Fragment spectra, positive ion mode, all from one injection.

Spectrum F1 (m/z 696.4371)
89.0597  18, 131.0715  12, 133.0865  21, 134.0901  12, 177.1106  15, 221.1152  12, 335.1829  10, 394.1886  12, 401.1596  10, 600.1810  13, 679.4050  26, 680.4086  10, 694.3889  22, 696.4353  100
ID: Composition C30H66NO16+; not identified further. A better scan would help confirm this. Elutes at 202 s.

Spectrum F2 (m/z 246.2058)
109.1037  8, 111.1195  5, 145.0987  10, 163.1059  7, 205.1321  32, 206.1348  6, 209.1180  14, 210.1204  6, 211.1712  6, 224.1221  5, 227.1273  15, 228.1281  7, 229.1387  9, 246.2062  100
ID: Formula: undetermined. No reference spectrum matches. Elutes at 209 s.

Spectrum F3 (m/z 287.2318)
95.0882  4, 104.0732  4, 111.0848  6, 152.0363  4, 163.1128  4, 174.0737  5, 184.1685  100 <C11H22NO+>, 185.1720  17, 201.0368  4, 205.1212  5, 233.1960  4, 251.1612  4, 271.1606  5, 287.2313  14 <precursor>
ID: Tentative composition C15H31N2O3+. Elutes at 209 s.
Ranked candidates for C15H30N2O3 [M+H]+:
carboxymethyl-dimethyl-[3-(octanoylamino)propyl]azanium, CCCCCCCC(=O)NCCC[N+](C)(C)CC(=O)[O-] (0.38)
other (0.62)

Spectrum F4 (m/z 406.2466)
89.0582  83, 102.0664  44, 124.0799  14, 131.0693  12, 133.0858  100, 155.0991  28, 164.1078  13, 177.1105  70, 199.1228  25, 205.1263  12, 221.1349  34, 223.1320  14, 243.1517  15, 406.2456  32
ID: Small ions: 164.1078 C10H14NO+. Formula: undetermined. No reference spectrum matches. Elutes at 211 s.

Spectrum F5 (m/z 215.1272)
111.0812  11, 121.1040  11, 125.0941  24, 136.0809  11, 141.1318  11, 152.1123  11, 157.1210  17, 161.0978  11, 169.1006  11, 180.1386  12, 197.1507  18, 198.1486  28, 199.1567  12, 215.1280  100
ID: Tentative composition C11H19O4+. A better scan would help confirm this. Elutes at 213 s.

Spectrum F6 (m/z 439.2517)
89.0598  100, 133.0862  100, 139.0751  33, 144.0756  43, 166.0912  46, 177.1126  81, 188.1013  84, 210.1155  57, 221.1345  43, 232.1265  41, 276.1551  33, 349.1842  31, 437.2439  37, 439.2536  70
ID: Small ions: 133.0862 C6H13O3+, 89.0598 C4H9O2+. Commonly read as 133.0862 (polyethylene glycol unit), 89.0598 (polyethylene glycol unit), though other structures fit. Formula: undetermined. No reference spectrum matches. Elutes at 215 s.

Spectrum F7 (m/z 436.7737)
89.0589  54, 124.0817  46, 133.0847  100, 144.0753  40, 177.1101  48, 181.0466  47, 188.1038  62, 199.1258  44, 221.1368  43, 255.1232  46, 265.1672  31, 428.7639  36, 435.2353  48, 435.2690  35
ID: Small ions: 89.0589 C4H9O2+. Commonly read as 89.0589 (polyethylene glycol unit), though other structures fit. Formula: undetermined. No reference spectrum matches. Elutes at 215 s.

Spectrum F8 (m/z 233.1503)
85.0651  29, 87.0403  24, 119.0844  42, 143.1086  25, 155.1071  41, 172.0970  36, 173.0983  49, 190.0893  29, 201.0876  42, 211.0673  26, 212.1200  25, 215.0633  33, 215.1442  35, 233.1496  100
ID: Tentative composition C13H22NaO2+. Another ion of the same compound would help confirm this. Some main peaks are unassigned, so the spectrum may be mixed. Elutes at 232 s.

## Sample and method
Listed for the study as a whole: Homo sapiens, environmental samples
MS platform: maXis
Preparation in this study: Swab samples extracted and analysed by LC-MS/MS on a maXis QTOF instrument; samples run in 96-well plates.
This injection: material: house wall surface
Data set: Amazon skin and environmental samples
